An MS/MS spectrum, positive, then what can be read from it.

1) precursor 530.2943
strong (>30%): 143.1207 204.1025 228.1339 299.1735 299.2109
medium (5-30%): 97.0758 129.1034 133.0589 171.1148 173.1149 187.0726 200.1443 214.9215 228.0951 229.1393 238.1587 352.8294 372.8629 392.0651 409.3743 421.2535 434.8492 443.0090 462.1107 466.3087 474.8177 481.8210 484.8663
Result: Unassigned. Observed at 1.5 min.

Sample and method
Organism: Homo sapiens
Instrument: maXis
Preparation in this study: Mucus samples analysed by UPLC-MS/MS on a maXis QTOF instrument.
Material: sinus mucus
Data set: CF sinusitis samples
MassIVE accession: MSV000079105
